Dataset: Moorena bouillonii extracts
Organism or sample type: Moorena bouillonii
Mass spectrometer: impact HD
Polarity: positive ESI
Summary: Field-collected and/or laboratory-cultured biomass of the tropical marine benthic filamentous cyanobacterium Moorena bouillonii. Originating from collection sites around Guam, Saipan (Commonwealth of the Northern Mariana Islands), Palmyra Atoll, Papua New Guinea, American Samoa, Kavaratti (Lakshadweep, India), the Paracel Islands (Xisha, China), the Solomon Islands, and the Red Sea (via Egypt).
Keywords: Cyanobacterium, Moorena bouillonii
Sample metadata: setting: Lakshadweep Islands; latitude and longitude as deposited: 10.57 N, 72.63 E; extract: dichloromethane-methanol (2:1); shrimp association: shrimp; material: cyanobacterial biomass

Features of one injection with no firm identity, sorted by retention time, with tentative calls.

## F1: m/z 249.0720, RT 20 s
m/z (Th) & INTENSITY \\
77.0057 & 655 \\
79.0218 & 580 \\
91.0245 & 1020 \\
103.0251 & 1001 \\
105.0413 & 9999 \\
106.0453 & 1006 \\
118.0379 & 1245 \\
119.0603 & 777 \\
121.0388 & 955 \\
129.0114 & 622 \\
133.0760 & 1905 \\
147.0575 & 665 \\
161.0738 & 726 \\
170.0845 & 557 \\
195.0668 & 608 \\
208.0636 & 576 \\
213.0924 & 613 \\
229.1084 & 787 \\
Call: No confident formula. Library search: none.

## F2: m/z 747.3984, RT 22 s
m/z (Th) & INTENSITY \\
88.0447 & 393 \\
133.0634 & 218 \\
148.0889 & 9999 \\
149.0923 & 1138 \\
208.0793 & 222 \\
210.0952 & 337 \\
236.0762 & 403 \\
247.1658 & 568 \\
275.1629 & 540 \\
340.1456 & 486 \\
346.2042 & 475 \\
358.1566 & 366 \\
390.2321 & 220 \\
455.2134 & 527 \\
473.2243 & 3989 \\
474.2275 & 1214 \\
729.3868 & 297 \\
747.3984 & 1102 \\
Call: Formula candidates: C41H55N4O9+, score 0.16. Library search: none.

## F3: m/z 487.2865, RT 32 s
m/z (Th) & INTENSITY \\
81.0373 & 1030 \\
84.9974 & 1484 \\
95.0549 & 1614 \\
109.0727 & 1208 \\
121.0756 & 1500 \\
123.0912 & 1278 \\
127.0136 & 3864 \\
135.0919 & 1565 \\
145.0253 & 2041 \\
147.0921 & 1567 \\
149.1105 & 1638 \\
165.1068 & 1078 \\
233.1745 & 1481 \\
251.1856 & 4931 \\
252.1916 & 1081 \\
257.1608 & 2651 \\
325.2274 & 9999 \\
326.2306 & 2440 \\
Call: Fragments with one fitting formula: 147.0921 C9H11N2+, 135.0919 C8H11N2+, 123.0912 C7H11N2+, 121.0756 C7H9N2+. No confident formula. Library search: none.

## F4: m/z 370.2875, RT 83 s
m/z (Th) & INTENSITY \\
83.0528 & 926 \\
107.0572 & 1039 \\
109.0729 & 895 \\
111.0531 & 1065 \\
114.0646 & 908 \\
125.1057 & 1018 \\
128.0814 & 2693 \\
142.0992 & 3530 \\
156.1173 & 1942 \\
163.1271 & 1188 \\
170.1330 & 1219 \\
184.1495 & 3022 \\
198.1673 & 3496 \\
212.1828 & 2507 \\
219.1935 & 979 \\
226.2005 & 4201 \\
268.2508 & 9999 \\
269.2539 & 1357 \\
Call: Fragments with one fitting formula: 128.0814 C5H10N3O+. No confident formula. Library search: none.

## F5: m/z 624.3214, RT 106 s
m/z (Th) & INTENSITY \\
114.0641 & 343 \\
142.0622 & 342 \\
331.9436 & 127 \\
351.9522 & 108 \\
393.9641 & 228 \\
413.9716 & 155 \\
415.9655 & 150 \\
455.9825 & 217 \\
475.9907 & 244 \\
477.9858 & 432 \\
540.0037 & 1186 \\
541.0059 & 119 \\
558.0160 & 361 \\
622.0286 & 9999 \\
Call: Tentative composition C28H50NO14+. This spectrum alone may not be enough to confirm it. Much of the strong signal is not assigned to this ion.

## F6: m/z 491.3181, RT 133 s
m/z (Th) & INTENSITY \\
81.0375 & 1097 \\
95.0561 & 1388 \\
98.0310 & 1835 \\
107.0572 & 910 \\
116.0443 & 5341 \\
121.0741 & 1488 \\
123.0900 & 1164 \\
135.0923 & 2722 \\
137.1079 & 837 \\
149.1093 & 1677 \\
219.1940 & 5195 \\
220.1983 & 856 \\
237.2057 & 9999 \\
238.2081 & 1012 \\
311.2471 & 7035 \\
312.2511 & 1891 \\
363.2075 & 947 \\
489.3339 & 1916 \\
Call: Fragments with one fitting formula: 137.1079 C8H13N2+, 135.0923 C8H11N2+. No confident formula. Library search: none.

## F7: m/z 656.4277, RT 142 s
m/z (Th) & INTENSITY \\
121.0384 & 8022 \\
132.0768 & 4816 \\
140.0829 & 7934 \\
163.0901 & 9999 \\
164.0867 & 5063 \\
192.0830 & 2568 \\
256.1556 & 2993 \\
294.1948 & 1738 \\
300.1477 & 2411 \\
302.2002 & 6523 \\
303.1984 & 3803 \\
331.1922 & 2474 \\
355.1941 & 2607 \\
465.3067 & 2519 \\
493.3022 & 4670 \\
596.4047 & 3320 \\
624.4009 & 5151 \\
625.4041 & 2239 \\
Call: Precursor loses CH4O to 624.4009, C2H4O2 to 596.4047. No confident formula. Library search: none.

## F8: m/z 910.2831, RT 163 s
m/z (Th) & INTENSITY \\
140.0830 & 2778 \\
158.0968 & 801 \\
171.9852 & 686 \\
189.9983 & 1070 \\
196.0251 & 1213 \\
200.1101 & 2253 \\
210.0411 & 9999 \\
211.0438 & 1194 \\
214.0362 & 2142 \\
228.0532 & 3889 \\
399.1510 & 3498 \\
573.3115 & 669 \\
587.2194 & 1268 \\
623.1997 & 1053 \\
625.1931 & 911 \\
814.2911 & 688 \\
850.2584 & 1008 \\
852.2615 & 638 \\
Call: Precursor loses C2H4O2 to 850.2584. Fragments with one fitting formula: 158.0968 C11H12N+. No confident formula. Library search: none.
